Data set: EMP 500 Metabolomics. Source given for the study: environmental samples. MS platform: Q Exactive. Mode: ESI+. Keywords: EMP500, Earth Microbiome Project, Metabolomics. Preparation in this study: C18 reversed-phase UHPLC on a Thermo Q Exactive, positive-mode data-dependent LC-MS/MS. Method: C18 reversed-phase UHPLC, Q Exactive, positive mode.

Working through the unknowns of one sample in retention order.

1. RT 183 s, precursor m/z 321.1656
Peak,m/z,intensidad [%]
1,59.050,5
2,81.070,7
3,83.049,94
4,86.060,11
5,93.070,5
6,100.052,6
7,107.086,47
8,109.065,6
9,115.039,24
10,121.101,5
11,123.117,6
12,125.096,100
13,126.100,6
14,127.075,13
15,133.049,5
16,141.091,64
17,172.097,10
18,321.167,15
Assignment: Ion C13H25N2O7+, likely [M+NH4]+ of C13H21NO7; structure open. Another ion of the same compound would help confirm this. (p = 0.74).
Peak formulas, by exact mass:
59.050 = C3H7O+
81.070 = C6H9+
83.049 = C5H7O+
86.060 = C4H8NO+
93.070 = C7H9+
107.086 = C8H11+
109.065 = C7H9O+
115.039 = C5H7O3+
121.101 = C9H13+
123.117 = C9H15+ loss of C4H10N2O7
125.096 = C8H13O+ loss of C5H12N2O6
127.075 = C7H11O2+ loss of C6H14N2O5
133.049 = C5H9O4+ loss of C8H16N2O3
141.091 = C8H13O2+ loss of C5H12N2O5
172.097 = C8H14NO3+ loss of C5H11NO4
321.167 = precursor

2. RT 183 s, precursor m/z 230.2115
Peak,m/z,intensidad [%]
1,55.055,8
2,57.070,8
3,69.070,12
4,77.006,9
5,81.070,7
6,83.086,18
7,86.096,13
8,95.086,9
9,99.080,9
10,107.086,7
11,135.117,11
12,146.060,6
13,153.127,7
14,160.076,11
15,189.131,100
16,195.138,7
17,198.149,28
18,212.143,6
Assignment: Tentative composition C13H28NO2+.

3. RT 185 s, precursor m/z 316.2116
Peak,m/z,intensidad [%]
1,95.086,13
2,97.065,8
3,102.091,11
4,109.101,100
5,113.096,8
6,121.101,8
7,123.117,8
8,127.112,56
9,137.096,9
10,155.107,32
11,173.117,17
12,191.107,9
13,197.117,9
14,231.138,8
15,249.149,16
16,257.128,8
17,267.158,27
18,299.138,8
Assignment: Tentative composition C16H30NO5+. (p = 0.80).
Peak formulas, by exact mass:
95.086 = C7H11+
97.065 = C6H9O+
102.091 = C5H12NO+
109.101 = C8H13+
113.096 = C7H13O+
121.101 = C9H13+ loss of C7H17NO5
123.117 = C9H15+ loss of C7H15NO5
127.112 = C8H15O+ loss of C8H15NO4
137.096 = C9H13O+ loss of C7H17NO4
155.107 = C9H15O2+ loss of C7H15NO3
173.117 = C9H17O3+ loss of C7H13NO2
197.117 = C11H17O3+ loss of C5H13NO2
231.138 = C15H19O2+ loss of CH11NO3
249.149 = C15H21O3+ loss of CH9NO2
267.158 = C15H23O4+ loss of CH7NO

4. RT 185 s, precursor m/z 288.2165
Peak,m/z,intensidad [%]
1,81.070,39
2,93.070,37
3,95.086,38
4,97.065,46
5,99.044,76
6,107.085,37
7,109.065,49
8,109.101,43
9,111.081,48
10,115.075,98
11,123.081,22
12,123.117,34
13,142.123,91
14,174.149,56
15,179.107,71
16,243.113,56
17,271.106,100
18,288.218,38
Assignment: Tentative composition C15H30NO4+. (p = 0.59).
Peak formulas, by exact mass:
81.070 = C6H9+
93.070 = C7H9+ loss of C8H21NO4
95.086 = C7H11+ loss of C8H19NO4
97.065 = C6H9O+ loss of C9H21NO3
99.044 = C5H7O2+ loss of C10H23NO2
107.085 = C8H11+ loss of C7H19NO4
109.065 = C7H9O+ loss of C8H21NO3
109.101 = C8H13+ loss of C7H17NO4
111.081 = C7H11O+ loss of C8H19NO3
115.075 = C6H11O2+ loss of C9H19NO2
123.081 = C8H11O+ loss of C7H19NO3
123.117 = C9H15+ loss of C6H15NO4
142.123 = C8H16NO+ loss of C7H14O3
174.149 = C9H20NO2+ loss of C6H10O2
288.218 = precursor

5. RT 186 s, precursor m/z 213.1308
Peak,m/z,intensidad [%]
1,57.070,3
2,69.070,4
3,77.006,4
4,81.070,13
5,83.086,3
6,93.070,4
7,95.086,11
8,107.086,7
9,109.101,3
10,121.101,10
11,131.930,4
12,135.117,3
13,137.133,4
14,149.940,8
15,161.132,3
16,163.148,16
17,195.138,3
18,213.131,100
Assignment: Ion C12H21OS+, likely [M+H]+ of C12H20OS; structure open. This scan alone may not settle the call. (p = 0.71).
Peak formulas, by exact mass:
57.070 = C4H9+ loss of C8H12OS
69.070 = C5H9+ loss of C7H12OS
77.006 = C2H5OS+ loss of C10H16
81.070 = C6H9+ loss of C6H12OS
83.086 = C6H11+ loss of C6H10OS
93.070 = C7H9+ loss of C5H12OS
95.086 = C7H11+ loss of C5H10OS
107.086 = C8H11+ loss of C4H10OS
109.101 = C8H13+ loss of C4H8OS
121.101 = C9H13+ loss of C3H8OS
135.117 = C10H15+ loss of C2H6OS
137.133 = C10H17+ loss of C2H4OS
161.132 = C12H17+ loss of H4OS
163.148 = C12H19+ loss of H2OS
213.131 = precursor

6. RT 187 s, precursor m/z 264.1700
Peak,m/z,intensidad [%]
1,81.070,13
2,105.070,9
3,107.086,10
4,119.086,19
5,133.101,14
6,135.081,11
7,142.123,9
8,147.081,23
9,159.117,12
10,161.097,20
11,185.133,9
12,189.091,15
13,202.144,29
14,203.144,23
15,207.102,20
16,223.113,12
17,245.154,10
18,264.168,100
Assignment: Low-mass fragments fit 159.117 C12H15+, 135.081 C9H11O+, 133.101 C10H13+, 119.086 C9H11+, 107.086 C8H11+, 105.070 C8H9+, 81.070 C6H9+.

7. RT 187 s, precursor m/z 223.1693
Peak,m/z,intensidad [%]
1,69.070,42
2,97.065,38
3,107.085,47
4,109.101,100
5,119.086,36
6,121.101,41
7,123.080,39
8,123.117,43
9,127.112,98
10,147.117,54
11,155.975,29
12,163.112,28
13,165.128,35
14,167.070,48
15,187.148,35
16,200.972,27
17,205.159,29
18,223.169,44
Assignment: Ion C14H23O2+, likely [M+H]+ of C14H22O2; structure open. (p = 0.81).
Peak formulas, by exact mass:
69.070 = C5H9+ loss of C9H14O2
97.065 = C6H9O+ loss of C8H14O
107.085 = C8H11+ loss of C6H12O2
109.101 = C8H13+ loss of C6H10O2
119.086 = C9H11+ loss of C5H12O2
121.101 = C9H13+ loss of C5H10O2
123.080 = C8H11O+ loss of C6H12O
123.117 = C9H15+ loss of C5H8O2
127.112 = C8H15O+ loss of C6H8O
147.117 = C11H15+ loss of C3H8O2
163.112 = C11H15O+ loss of C3H8O
165.128 = C11H17O+ loss of C3H6O
187.148 = C14H19+ loss of 2 H2O
205.159 = C14H21O+ loss of H2O
223.169 = precursor

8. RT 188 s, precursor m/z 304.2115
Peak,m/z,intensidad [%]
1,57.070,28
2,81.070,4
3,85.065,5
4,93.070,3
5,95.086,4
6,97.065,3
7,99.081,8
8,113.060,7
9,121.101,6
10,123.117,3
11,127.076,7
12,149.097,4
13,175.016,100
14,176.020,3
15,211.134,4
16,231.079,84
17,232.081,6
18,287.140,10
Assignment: Tentative composition C15H30NO5+. This scan alone may not settle the call. Much of the strong signal is not assigned to this ion.

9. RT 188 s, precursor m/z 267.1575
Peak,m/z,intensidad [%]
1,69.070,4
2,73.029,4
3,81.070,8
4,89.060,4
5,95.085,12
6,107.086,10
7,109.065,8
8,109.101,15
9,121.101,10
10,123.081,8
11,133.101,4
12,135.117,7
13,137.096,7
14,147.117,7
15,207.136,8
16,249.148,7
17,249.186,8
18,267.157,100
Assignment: Mass differences fit H2O to 249.148, C2H4O2 to 207.136. Low-mass fragments fit 147.117 C11H15+, 135.117 C10H15+, 133.101 C10H13+, 123.081 C8H11O+, 121.101 C9H13+, 109.101 C8H13+, 107.086 C8H11+, 95.085 C7H11+, 89.060 C4H9O2+, 81.070 C6H9+, 73.029 C3H5O2+, 69.070 C5H9+. Formula candidates: C13H24NaO4+, score 0.10. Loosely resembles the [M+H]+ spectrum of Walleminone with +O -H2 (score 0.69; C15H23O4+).

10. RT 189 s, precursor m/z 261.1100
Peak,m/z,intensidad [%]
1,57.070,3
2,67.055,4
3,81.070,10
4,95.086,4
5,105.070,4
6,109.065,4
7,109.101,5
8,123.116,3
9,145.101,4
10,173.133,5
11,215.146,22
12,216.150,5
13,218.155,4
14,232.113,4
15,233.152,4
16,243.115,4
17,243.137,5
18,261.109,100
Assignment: Tentative composition C13H18NaO4+. This scan alone may not settle the call. (p = 0.73).
Peak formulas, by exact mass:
57.070 = C4H9+
67.055 = C5H7+ loss of C8H11NaO4
81.070 = C6H9+ loss of C7H9NaO4
95.086 = C7H11+ loss of C6H7NaO4
105.070 = C8H9+ loss of C5H9NaO4
109.065 = C7H9O+ loss of C6H9NaO3
109.101 = C8H13+ loss of C5H5NaO4
123.116 = C9H15+ loss of C4H3NaO4
145.101 = C11H13+ loss of C2H5NaO4
261.109 = precursor

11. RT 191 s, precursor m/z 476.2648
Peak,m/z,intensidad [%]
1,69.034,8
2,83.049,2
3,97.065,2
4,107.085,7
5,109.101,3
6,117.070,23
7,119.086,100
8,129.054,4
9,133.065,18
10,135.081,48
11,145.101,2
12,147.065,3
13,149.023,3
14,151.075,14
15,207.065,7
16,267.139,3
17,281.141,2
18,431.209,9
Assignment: Tentative composition C26H38NO7+. (p = 0.61).
Peak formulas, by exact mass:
69.034 = C4H5O+
107.085 = C8H11+
117.070 = C9H9+
119.086 = C9H11+
133.065 = C9H9O+
135.081 = C9H11O+
151.075 = C9H11O2+
207.065 = C11H11O4+
431.209 = C24H31O7+ loss of C2H7N

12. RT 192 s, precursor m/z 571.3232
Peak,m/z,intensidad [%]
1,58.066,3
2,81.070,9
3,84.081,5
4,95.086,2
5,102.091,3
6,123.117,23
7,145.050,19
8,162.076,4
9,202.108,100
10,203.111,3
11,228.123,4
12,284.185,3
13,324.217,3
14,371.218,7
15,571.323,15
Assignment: Formula candidates: C28H47N2O10+, score 0.57. Assuming C28H47N2O10+: assigned ions: 371.218 C18H31N2O6+, 228.123 C11H18NO4+, 202.108 C9H16NO4+, 145.050 C6H9O4+, 123.117 C9H15+, 84.081 C5H10N+, 81.070 C6H9+.

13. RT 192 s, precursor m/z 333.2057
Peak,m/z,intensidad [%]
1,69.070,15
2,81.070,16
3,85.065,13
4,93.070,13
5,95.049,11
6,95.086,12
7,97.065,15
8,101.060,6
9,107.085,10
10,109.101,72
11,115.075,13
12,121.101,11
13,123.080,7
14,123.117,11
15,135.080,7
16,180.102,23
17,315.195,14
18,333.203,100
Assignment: Mass differences fit H2O to 315.195. Low-mass fragments fit 123.117 C9H15+, 121.101 C9H13+, 109.101 C8H13+, 107.085 C8H11+, 95.086 C7H11+, 93.070 C7H9+, 85.065 C5H9O+, 81.070 C6H9+, 69.070 C5H9+.

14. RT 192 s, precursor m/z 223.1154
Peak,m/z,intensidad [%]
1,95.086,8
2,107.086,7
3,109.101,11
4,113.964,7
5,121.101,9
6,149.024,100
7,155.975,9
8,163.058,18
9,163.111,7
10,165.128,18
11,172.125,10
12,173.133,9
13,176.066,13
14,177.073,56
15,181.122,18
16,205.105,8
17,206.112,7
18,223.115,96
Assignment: Ion C13H19OS+, likely [M+H]+ of C13H18OS; structure open. This scan alone may not settle the call. (p = 0.76).
Peak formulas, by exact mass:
95.086 = C7H11+ loss of C6H8OS
107.086 = C8H11+ loss of C5H8OS
109.101 = C8H13+ loss of C5H6OS
121.101 = C9H13+ loss of C4H6OS
163.058 = C10H11S+ loss of C3H8O
163.111 = C11H15O+ loss of C2H4S
165.128 = C11H17O+ loss of C2H2S
172.125 = C13H16+•
173.133 = C13H17+ loss of H2OS
176.066 = C11H12S+•
177.073 = C11H13S+ loss of C2H6O
205.105 = C13H17S+ loss of H2O
223.115 = precursor

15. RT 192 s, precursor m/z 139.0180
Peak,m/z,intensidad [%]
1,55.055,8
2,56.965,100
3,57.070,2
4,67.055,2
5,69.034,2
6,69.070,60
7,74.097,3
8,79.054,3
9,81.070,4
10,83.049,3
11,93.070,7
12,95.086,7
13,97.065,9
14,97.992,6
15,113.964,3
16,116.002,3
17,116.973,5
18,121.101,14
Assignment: Probably not a sample metabolite as such: calcium adduct ion, CaC4H7N2O+. (p = 0.79)

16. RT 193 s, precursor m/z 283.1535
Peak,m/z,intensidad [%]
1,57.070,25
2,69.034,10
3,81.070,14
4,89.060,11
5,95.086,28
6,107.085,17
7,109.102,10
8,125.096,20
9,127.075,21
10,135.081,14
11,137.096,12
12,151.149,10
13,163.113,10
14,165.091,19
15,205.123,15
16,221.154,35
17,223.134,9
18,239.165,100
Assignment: Tentative composition C15H23O5+. (p = 0.87).
Peak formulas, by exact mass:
57.070 = C4H9+
69.034 = C4H5O+
81.070 = C6H9+
89.060 = C4H9O2+ loss of C11H14O3
95.086 = C7H11+ loss of C8H12O5
107.085 = C8H11+ loss of C7H12O5
109.102 = C8H13+ loss of C7H10O5
125.096 = C8H13O+ loss of C7H10O4
127.075 = C7H11O2+ loss of C8H12O3
135.081 = C9H11O+ loss of C6H12O4
137.096 = C9H13O+ loss of C6H10O4
151.149 = C11H19+ loss of C4H4O5
163.113 = C11H15O+ loss of C4H8O4
165.091 = C10H13O2+ loss of C5H10O3
205.123 = C13H17O2+ loss of C2H6O3
221.154 = C14H21O2+ loss of CH2O3
223.134 = C13H19O3+ loss of C2H4O2
239.165 = C14H23O3+ loss of CO2

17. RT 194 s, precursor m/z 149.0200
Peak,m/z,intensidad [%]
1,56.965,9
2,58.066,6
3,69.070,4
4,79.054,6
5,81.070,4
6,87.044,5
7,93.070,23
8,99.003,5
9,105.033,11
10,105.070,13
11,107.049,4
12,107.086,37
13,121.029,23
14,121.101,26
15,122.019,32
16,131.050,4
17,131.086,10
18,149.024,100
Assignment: Unknown.

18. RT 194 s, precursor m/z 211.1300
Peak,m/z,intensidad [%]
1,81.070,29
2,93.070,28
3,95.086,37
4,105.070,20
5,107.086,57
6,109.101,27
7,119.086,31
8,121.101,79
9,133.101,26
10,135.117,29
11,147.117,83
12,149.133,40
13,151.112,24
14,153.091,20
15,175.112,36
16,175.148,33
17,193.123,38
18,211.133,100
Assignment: No annotation.

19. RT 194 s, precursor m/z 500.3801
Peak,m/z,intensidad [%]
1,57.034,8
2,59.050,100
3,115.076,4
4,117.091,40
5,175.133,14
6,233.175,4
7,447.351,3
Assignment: [M+NH4]+ of C24H50O9, probably PPG (8), CC(O)COC(C)COC(C)COC(C)COC(C)COC(C)COC(C)COC(C)CO. Class: Organooxygen compounds. (p = 0.72).
Structure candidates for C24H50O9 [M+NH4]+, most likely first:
PPG (8), CC(O)COC(C)COC(C)COC(C)COC(C)COC(C)COC(C)COC(C)CO (0.72)
CC(O)COC(C)COC(C)COC(C)COCC(C)OCC(C)OCC(C)OCC(C)O (0.06)
none of these (0.22)
Peak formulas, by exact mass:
57.034 = C3H5O+
59.050 = C3H7O+
117.091 = C6H13O2+
175.133 = C9H19O3+

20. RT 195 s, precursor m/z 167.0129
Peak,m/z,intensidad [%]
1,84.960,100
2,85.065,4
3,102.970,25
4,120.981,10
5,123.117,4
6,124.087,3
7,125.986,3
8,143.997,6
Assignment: Reads as inorganic or metal-containing ion. (p = 0.80)

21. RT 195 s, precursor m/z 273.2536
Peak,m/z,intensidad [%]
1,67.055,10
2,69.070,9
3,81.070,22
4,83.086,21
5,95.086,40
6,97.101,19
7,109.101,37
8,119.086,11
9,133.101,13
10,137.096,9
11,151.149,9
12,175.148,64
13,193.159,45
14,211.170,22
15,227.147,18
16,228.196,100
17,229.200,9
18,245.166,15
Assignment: Mass differences fit C2H7N to 228.196. Low-mass fragments fit 109.101 C8H13+, 97.101 C7H13+, 95.086 C7H11+, 83.086 C6H11+, 81.070 C6H9+, 69.070 C5H9+, 67.055 C5H7+. Formula candidates: C15H33N2O2+, score 0.09.

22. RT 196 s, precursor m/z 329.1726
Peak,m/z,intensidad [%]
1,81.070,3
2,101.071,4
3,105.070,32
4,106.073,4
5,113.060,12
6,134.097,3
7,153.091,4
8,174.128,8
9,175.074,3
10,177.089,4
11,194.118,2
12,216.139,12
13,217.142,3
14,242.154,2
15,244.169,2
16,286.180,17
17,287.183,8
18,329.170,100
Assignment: Low-mass fragments fit 174.128 C12H16N+, 134.097 C9H12N+, 105.070 C8H9+, 101.071 C4H9N2O+, 81.070 C6H9+.

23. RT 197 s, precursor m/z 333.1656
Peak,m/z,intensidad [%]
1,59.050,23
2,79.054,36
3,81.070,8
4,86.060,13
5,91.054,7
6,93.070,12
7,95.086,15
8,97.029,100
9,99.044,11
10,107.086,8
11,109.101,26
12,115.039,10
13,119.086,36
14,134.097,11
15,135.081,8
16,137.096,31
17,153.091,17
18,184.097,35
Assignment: Tentative composition C17H26NaO5+. Another ion of the same compound would help confirm this. (p = 0.53).
Peak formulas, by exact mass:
59.050 = C3H7O+
79.054 = C6H7+
81.070 = C6H9+
91.054 = C7H7+
93.070 = C7H9+
95.086 = C7H11+
97.029 = C5H5O2+
99.044 = C5H7O2+
107.086 = C8H11+
109.101 = C8H13+
115.039 = C5H7O3+
119.086 = C9H11+
135.081 = C9H11O+ loss of C8H15NaO4
137.096 = C9H13O+ loss of C8H13NaO4
153.091 = C9H13O2+ loss of C8H13NaO3

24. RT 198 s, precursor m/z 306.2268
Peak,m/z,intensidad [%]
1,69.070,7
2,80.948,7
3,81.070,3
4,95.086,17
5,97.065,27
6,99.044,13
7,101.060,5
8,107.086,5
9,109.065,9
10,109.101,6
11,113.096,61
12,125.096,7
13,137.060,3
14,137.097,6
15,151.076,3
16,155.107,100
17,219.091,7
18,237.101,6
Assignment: Tentative composition C15H32NO5+. Another ion of the same compound would help confirm this. (p = 0.87).
Peak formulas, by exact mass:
69.070 = C5H9+
95.086 = C7H11+
97.065 = C6H9O+
99.044 = C5H7O2+
101.060 = C5H9O2+
107.086 = C8H11+ loss of C7H21NO5
109.065 = C7H9O+ loss of C8H23NO4
109.101 = C8H13+ loss of C7H19NO5
113.096 = C7H13O+ loss of C8H19NO4
125.096 = C8H13O+ loss of C7H19NO4
137.097 = C9H13O+ loss of C6H19NO4
155.107 = C9H15O2+ loss of C6H17NO3

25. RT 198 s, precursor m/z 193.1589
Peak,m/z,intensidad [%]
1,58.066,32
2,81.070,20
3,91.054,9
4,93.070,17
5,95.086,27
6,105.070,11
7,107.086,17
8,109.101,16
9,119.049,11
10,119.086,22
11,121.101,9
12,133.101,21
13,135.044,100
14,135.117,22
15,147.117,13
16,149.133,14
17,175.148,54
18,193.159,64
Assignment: Ion formula C13H21O+; adduct and structure open. May be an in-source fragment. (p = 1.00).
Peak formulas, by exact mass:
81.070 = C6H9+ loss of C7H12O
91.054 = C7H7+ loss of C6H14O
93.070 = C7H9+ loss of C6H12O
95.086 = C7H11+ loss of C6H10O
105.070 = C8H9+ loss of C5H12O
107.086 = C8H11+ loss of C5H10O
109.101 = C8H13+ loss of C5H8O
119.086 = C9H11+ loss of C4H10O
121.101 = C9H13+ loss of C4H8O
133.101 = C10H13+ loss of C3H8O
135.117 = C10H15+ loss of C3H6O
147.117 = C11H15+ loss of C2H6O
149.133 = C11H17+ loss of C2H4O
175.148 = C13H19+ loss of H2O
193.159 = precursor
